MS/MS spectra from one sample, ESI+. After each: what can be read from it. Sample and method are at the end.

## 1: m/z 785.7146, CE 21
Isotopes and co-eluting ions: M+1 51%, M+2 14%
{"mz": [369.3505, 417.3702, 785.7136], "I": [0.009, 0.079, 1.000], "assignment": ["C27H45+", "C26H50NaO2+", "C53H94NaO2+ precursor"]}
Interpretation: Probably CE 26:1, C53H94O2, as [M+Na]+. RT = 845 s

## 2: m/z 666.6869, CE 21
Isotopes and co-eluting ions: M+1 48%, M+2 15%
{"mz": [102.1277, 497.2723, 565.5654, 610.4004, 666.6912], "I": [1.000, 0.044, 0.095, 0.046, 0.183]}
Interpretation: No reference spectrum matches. Ranked ion formulas (unconfirmed): C42H88N3O2+ (46% of fragment height). RT = 843 s

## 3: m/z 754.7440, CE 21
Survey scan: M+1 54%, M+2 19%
{"mz": [275.1625, 369.3504, 458.2635, 554.6163], "I": [0.147, 1.000, 0.135, 0.138], "assignment": ["", "C27H45+", "", ""]}
Interpretation: Tentatively CCCCCCCCCCCCCCCCCCCCCCCC(=O)OC1CCC2(C)C(=CCC3C2CCC2(C)C(C(C)CCCC(C)C)CCC32)C1 or a related isomer (C51H92O2, [M+NH4]+). Class: Steroids and steroid derivatives. RT = 844 s.
Structure candidates for C51H92O2 [M+NH4]+, most likely first: CCCCCCCCCCCCCCCCCCCCCCCC(=O)OC1CCC2(C)C(=CCC3C2CCC2(C)C(C(C)CCCC(C)C)CCC32)C1: 0.68 | CCCCCCCCC=CCCCCCCCCCCCC(=O)OC1CCC2(C)C(CCC3C2CCC2(C)C(C(C)CCC(CC)C(C)C)CCC32)C1: 0.05 | CCCCCCCCCCCCCCCCCCCCCC=CC(=O)OC1CCC2(C)C(CCC3C2CCC2(C)C(C(C)CCCC(C)C)CCC32)C1: 0.04 | not listed: 0.23

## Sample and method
Species: Homo sapiens; human cytomegalovirus
Mass spectrometer: Thermo Orbitrap Exploris 240
Preparation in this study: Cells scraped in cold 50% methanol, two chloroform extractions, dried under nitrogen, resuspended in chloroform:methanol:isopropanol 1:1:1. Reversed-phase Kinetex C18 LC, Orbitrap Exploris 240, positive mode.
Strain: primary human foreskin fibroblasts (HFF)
Time: 72 hours post infection
Treatment: HCMV infection with vehicle (water)
Material: cultured primary fibroblast cells
Method: positive mode, reversed phase C18
Title: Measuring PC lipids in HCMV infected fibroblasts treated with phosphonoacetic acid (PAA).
